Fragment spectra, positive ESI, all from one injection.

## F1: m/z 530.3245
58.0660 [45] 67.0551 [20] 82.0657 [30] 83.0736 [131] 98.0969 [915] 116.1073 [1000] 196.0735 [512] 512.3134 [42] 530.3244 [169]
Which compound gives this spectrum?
Ranked ion formulas (unconfirmed): C27H49NO7P+ (score 0.89, explains 85%); C32H45NNaO4+ (score 0.08, explains 87%). If right, neutral C27H48NO7P, [M+H]+. Assuming C27H49NO7P+: assigned ions: 116.1073 C6H14NO+, 98.0969 C6H12N+. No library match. Energy setting: 27.5.

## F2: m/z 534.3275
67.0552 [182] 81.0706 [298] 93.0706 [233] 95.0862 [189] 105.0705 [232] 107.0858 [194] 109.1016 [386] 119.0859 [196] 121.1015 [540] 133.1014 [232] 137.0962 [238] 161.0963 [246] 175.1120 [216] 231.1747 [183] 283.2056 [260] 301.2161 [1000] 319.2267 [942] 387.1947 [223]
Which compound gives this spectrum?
Ion C26H48NO10+, likely [M+NH4]+ of C26H44O10; structure open. Estimated probability 0.93. Energy setting: 27.5.

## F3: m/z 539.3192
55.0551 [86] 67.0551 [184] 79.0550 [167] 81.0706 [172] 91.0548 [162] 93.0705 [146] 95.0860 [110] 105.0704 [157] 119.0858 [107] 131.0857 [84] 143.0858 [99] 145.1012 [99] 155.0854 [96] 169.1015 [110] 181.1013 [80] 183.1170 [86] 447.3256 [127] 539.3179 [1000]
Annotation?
Low-mass fragments fit 105.0704 C8H9+, 93.0705 C7H9+, 91.0548 C7H7+. No formula scored well. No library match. Energy setting: 27.5.

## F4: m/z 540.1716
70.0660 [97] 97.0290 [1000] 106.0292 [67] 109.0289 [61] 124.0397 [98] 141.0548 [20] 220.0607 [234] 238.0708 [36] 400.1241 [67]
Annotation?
Ion C24H30NO13+, likely [M+H]+ of C24H29NO13; structure open. Class: Organooxygen compounds. Estimated probability 0.90. Energy setting: 27.5.

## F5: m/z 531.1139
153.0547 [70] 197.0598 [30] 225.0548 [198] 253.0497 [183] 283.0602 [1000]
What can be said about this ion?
[M+H]+ of C25H22O13; a weak lead is O=C(O)CC(=O)OCC1OC(Oc2ccc3c(=O)c(-c4ccc5c(c4)OCO5)coc3c2)C(O)C(O)C1O or something close to it. Class: Isoflavonoids. Estimated probability 0.70. Energy setting: 27.5.
Ranked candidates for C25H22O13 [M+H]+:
0.70 O=C(O)CC(=O)OCC1OC(Oc2ccc3c(=O)c(-c4ccc5c(c4)OCO5)coc3c2)C(O)C(O)C1O
0.30 not listed

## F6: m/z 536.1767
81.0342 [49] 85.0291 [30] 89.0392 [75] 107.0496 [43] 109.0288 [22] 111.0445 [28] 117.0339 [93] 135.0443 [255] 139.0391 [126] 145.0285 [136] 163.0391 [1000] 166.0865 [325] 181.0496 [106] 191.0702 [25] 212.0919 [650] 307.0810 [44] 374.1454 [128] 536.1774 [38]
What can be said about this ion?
Ion formula probably C25H30NO12+. Estimated probability 0.83. Energy setting: 27.5.

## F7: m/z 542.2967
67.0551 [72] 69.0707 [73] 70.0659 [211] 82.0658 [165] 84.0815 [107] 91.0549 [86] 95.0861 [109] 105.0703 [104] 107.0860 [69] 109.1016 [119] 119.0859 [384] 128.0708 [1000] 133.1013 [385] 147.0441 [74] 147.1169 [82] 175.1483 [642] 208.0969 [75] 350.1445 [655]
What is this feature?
Low-mass fragments fit 133.1013 C10H13+, 128.0708 C6H10NO2+, 119.0859 C9H11+. Ranked ion formulas (unconfirmed): C27H44NO10+ (score 0.66, explains 84%). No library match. Energy setting: 27.5.

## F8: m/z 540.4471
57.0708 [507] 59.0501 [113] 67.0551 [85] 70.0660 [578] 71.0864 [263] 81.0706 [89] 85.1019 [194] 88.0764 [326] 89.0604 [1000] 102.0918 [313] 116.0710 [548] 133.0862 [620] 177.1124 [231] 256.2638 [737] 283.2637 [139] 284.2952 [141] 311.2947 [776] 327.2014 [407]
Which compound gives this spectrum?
Ion formula probably C28H62NO8+. Class: Organooxygen compounds. Estimated probability 0.88. Energy setting: 27.5.

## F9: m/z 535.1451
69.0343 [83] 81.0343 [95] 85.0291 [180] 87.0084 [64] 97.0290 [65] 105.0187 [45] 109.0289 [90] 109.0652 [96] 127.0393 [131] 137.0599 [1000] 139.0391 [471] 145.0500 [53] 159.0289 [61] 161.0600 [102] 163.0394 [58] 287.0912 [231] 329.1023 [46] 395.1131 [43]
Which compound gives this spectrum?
Peaks explained: 139.0391 C7H7O3+, 137.0599 C8H9O2+. Ion C25H27O13+, likely [M+H]+ of C25H26O13; structure open. Estimated probability 0.83. Energy setting: 27.5.
Ranked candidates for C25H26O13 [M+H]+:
0.19 COc1ccc2c(c1)OC1c3c(O)cc(OC4OC(COC(=O)CC(=O)O)C(O)C(O)C4O)cc3OCC21
0.13 COc1cc(C2Oc3cccc(O)c3C=C2OC2OC(COC(=O)CC(=O)O)C(O)C(O)C2O)ccc1O
0.04 COc1ccc(C2=COc3cc(OC4OC(COC(=O)CC(=O)O)C(O)C(O)C4O)cc(O)c3C2O)cc1
0.64 not listed

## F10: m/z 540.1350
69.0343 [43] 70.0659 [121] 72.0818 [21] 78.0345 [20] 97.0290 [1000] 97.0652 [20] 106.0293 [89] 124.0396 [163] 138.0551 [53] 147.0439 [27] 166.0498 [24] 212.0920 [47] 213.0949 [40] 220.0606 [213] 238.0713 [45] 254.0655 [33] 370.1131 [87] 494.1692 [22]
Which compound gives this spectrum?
Assigned ions: 220.0606 C11H10NO4+, 124.0396 C6H6NO2+, 97.0290 C5H5O2+. Ion formula probably C23H26NO14+. Estimated probability 0.83. Energy setting: 27.5.

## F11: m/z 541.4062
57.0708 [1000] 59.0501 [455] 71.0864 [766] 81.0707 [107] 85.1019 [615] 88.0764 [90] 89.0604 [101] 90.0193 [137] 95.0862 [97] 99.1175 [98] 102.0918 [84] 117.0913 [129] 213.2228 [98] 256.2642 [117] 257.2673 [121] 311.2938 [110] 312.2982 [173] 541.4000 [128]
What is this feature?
Low-mass fragments fit 117.0913 C6H13O2+, 99.1175 C7H15+, 89.0604 C4H9O2+. No formula scored well. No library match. Energy setting: 27.5.

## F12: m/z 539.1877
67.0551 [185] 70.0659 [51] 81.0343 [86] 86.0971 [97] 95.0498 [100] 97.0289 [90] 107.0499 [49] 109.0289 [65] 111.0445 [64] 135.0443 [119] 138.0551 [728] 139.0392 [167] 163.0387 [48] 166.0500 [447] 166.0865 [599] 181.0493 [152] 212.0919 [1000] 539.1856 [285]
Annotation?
Low-mass fragments fit 166.0500 C8H8NO3+, 139.0392 C7H7O3+, 138.0551 C7H8NO2+. Ranked ion formulas (unconfirmed): C24H31N2O12+ (score 0.82, explains 75%). If right, neutral C24H30N2O12, [M+H]+. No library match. Energy setting: 27.5.

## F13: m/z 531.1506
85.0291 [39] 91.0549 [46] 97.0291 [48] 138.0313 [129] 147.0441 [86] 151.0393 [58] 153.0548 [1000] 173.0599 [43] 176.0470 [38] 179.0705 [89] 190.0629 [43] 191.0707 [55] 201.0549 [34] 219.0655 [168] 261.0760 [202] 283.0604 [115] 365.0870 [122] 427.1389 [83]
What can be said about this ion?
Main product ions: 365.0870 C17H17O9+, 283.0604 C16H11O5+, 261.0760 C14H13O5+, 219.0655 C12H11O4+, 179.0705 C10H11O3+, 153.0548 C8H9O3+. Ion formula probably C26H27O12+. Estimated probability 0.63. Energy setting: 27.5.

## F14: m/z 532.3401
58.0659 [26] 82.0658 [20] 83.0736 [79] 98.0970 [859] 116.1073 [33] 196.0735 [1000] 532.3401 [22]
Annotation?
Ranked ion formulas (unconfirmed): C27H51NO7P+ (score 0.88, explains 94%). If right, neutral C27H50NO7P, [M+H]+. Assuming C27H51NO7P+: fragment formulas: 196.0735 C6H15NO4P+, 98.0970 C6H12N+. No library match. Energy setting: 27.5.

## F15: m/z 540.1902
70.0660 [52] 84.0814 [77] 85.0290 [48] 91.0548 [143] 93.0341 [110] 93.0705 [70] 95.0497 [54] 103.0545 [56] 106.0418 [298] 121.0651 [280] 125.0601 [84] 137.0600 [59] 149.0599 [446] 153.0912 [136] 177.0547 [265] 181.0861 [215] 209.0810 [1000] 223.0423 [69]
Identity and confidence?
Low-mass fragments fit 121.0651 C8H9O+, 93.0341 C6H5O+, 91.0548 C7H7+. Ranked ion formulas (unconfirmed): C25H34NO10S+ (score 0.34, explains 94%); C19H35NNaO15+ (score 0.20, explains 94%). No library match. Energy setting: 27.5.

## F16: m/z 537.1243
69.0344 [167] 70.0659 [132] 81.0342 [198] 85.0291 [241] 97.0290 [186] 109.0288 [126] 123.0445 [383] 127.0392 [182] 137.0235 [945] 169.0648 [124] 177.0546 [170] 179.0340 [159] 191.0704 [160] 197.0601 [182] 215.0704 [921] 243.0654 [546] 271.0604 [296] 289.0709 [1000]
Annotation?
Low-mass fragments fit 123.0445 C7H7O2+, 97.0290 C5H5O2+, 85.0291 C4H5O2+. No formula scored well. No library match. Energy setting: 27.5.

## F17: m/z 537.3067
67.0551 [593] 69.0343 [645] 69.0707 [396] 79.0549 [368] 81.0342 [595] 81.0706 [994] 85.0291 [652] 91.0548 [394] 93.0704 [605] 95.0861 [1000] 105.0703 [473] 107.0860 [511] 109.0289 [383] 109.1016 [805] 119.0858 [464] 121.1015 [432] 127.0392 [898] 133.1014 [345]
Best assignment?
Low-mass fragments fit 127.0392 C6H7O3+, 95.0861 C7H11+, 81.0706 C6H9+. No formula scored well. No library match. Energy setting: 27.5.

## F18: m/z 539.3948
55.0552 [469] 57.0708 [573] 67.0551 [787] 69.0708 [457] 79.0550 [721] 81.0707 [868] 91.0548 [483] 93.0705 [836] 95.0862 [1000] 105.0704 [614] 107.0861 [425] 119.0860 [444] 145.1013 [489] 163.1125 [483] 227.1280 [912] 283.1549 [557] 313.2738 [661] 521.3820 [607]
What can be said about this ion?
Fragments: 227.1280 C12H19O4+, 95.0862 C7H11+, 81.0707 C6H9+. Ion formula probably C31H55O7+. Energy setting: 27.5.

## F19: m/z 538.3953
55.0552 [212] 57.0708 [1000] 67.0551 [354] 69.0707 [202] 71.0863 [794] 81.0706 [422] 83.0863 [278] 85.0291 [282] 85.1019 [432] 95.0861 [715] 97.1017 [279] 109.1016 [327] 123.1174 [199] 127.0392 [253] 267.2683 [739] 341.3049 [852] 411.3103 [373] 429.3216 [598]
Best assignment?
Probably MGMG 18:0, C27H52O9, as [M+NH4]+. Estimated probability 0.82. Energy setting: 27.5.

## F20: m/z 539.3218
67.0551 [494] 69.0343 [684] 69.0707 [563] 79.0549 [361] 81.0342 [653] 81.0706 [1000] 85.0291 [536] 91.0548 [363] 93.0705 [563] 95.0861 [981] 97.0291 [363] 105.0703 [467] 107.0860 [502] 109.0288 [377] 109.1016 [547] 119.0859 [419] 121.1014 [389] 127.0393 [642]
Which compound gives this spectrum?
Peaks explained: 127.0393 C6H7O3+, 95.0861 C7H11+, 81.0706 C6H9+, 81.0342 C5H5O+, 69.0707 C5H9+, 69.0343 C4H5O+. Ion formula probably C29H47O9+. Estimated probability 0.78. Energy setting: 27.5.

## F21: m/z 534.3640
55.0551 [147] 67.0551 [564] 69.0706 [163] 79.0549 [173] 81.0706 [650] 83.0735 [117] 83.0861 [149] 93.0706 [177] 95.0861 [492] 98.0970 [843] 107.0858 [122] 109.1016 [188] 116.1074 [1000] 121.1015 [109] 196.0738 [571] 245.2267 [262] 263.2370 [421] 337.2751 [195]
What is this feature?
Low-mass fragments fit 116.1074 C6H14NO+, 98.0970 C6H12N+, 95.0861 C7H11+. No formula scored well. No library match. Energy setting: 27.5.

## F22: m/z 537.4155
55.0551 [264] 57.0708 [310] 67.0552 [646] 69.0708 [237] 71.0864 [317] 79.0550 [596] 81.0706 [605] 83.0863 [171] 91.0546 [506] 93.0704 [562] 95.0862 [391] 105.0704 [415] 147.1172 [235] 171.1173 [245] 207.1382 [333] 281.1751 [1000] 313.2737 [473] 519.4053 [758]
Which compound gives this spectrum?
Losses from the precursor: H2O to 519.4053. Ion formula probably C32H57O6+. Energy setting: 27.5.

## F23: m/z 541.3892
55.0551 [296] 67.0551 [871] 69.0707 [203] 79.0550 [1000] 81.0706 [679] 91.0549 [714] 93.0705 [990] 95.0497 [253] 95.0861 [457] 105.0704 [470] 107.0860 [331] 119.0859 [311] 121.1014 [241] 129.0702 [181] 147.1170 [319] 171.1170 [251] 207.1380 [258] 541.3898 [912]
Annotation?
Ion formula probably C34H53O5+. Energy setting: 27.5.

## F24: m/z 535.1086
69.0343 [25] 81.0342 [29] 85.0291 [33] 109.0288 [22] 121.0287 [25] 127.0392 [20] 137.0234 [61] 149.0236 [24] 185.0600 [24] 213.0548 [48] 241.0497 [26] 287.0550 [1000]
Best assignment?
Main product ions: 287.0550 C15H11O6+, 213.0548 C13H9O3+, 137.0234 C7H5O3+. [M+H]+ of C24H22O14; probably UNII-Y21Y84KXUM, O=C(O)CC(=O)OCC1OC(Oc2c(-c3ccc(O)cc3)oc3cc(O)cc(O)c3c2=O)C(O)C(O)C1O or a near isomer. Class: Flavonoids. Estimated probability 0.74. Energy setting: 27.5.
Ranked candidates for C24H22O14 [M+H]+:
0.74 UNII-Y21Y84KXUM, O=C(O)CC(=O)OCC1OC(Oc2c(-c3ccc(O)cc3)oc3cc(O)cc(O)c3c2=O)C(O)C(O)C1O
0.26 not listed

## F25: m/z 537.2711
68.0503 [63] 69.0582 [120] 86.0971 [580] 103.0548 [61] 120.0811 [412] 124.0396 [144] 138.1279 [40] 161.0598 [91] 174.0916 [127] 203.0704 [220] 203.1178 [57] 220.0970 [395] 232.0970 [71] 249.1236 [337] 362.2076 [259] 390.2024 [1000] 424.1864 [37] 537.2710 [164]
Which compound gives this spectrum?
Fragment formulas: 390.2024 C20H28N3O5+, 220.0970 C12H14NO3+, 120.0811 C8H10N+, 86.0971 C5H12N+. Ion C29H37N4O6+, likely [M+H]+ of C29H36N4O6; structure open. Class: Carboxylic acids and derivatives. Estimated probability 0.80. Energy setting: 27.5.

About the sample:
Species named by the depositors: Pterocarpus macrocarpus
MS platform: Q Exactive
Project: Reference metabolome of Pterocarpus macrocarpus, several tissues, redundant spectra removed
